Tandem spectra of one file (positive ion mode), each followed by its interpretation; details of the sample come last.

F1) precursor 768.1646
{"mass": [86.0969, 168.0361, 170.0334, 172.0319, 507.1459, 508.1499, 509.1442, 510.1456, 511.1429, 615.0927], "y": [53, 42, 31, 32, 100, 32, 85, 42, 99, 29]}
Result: By mass alone: 86.0969 C5H12N+. Possible markers: 86.0969 (leucine or isoleucine immonium). Retention 22.4 min.

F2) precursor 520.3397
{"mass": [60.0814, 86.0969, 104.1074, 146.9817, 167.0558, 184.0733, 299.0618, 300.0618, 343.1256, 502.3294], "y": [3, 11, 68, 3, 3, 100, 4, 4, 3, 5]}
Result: C26H51NO7P+; most likely C26H50NO7P as [M+H]+. No structure assigned. Class: Glycerophospholipids. Retention 22.5 min.
Peaks:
  86.0969: C5H12N+
  104.1074: C5H14NO+
  184.0733: C5H15NO4P+
  502.3294: C26H49NO6P+ (loss of H2O)

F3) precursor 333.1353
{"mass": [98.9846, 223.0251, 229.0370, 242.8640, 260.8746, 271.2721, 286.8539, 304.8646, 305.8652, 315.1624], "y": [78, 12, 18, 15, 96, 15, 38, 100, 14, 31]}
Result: Not annotated. Retention 22.5 min.

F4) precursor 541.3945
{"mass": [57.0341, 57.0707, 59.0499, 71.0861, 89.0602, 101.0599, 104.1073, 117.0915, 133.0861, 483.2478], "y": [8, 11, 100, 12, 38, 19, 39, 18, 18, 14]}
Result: Likely PPG (9), CC(O)COC(C)COC(C)COC(C)COC(C)COC(C)COC(C)COC(C)COC(C)CO or a close isomer (C27H56O10, [M+H]+). Retention 22.5 min.
Peaks:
  57.0341: C3H5O+
  57.0707: C4H9+
  59.0499: C3H7O+
  71.0861: C5H11+
  89.0602: C4H9O2+
  101.0599: C5H9O2+
  117.0915: C6H13O2+
  133.0861: C6H13O3+
Ranked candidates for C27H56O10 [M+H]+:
  0.37 PPG (9), CC(O)COC(C)COC(C)COC(C)COC(C)COC(C)COC(C)COC(C)COC(C)CO
  0.63 something else

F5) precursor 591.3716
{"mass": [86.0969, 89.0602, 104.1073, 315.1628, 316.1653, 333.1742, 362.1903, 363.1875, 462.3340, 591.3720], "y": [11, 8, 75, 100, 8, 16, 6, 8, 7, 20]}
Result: By mass alone: 104.1073 C5H14NO+, 89.0602 C4H9O2+, 86.0969 C5H12N+. Possible markers: 104.1073 (choline). Retention 22.4 min.

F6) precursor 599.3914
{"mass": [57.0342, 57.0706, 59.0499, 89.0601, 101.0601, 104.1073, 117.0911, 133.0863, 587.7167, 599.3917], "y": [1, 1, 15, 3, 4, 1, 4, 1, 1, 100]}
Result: By mass alone: 133.0863 C6H13O3+, 117.0911 C6H13O2+, 104.1073 C5H14NO+, 101.0601 C5H9O2+, 89.0601 C4H9O2+, 57.0706 C4H9+, 57.0342 C3H5O+. Possible markers: 89.0601 (polyethylene glycol unit). Retention 22.4 min.

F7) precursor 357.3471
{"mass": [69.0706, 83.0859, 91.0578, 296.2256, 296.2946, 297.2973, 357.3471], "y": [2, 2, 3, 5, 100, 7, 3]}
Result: Ion formula probably C21H45N2O2+. Retention 22.4 min.

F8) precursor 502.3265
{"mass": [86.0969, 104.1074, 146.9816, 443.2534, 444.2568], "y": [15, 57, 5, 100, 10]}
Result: C24H50NNaO6P+; most likely C24H50NO6P as [M+Na]+. No structure assigned. Retention 22.5 min.
Peaks:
  86.0969: C5H12N+
  104.1074: C5H14NO+
  146.9816: C2H5NaO4P+
  443.2534: C21H41NaO6P+ (loss of C3H9N)

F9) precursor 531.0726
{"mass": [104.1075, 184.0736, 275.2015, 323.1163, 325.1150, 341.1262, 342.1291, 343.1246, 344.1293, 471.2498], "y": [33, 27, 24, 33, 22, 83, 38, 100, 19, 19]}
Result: By mass alone: 104.1075 C5H14NO+. Possible markers: 104.1075 (choline). Retention 22.5 min.

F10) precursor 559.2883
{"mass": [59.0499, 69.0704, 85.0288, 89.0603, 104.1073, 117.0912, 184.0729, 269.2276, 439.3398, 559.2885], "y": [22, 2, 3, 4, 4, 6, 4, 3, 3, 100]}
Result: By mass alone: 117.0912 C6H13O2+, 104.1073 C5H14NO+, 89.0603 C4H9O2+, 85.0288 C4H5O2+, 69.0704 C5H9+. Possible markers: 104.1073 (choline), 89.0603 (polyethylene glycol unit). Retention 22.4 min.

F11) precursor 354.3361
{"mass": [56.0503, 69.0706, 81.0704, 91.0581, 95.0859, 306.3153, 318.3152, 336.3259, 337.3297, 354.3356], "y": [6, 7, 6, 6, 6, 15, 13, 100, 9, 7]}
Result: The ion is C22H44NO2+. Retention 22.5 min.

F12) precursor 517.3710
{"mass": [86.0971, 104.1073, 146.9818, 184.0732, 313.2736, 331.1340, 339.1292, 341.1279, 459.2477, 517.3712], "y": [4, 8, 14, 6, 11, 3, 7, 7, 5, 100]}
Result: By mass alone: 104.1073 C5H14NO+, 86.0971 C5H12N+. Possible markers: 104.1073 (choline). Retention 22.4 min.

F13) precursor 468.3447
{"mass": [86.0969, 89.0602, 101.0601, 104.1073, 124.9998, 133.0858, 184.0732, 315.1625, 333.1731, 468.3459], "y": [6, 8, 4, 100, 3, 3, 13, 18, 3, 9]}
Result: Probably LPC O-15:0, C23H50NO6P, as [M+H]+. Retention 22.5 min.
Peaks:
  86.0969: C5H12N+
  101.0601: C5H9O2+
  104.1073: C5H14NO+
  184.0732: C5H15NO4P+
  468.3459: C23H51NO6P+ precursor

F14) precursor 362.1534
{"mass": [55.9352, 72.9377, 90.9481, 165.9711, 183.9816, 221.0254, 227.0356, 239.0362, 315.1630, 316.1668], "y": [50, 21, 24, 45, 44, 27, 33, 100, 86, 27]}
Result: Probably not a sample metabolite as such: iron adduct ion, FeC17H28N3O2+. Retention 22.5 min.

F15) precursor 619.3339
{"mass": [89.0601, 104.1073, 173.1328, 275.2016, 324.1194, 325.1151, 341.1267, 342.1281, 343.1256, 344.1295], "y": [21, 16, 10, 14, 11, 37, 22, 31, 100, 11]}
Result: By mass alone: 173.1328 C13H17+, 104.1073 C5H14NO+, 89.0601 C4H9O2+. Possible markers: 104.1073 (choline), 89.0601 (polyethylene glycol unit). Retention 22.5 min.

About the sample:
Source: Bathymodiolus childressi
Acquired on: Q Exactive
Preparation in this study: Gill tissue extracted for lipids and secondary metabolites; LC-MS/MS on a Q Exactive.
Material: gill tissue
Data set: Bathymodiolus comp
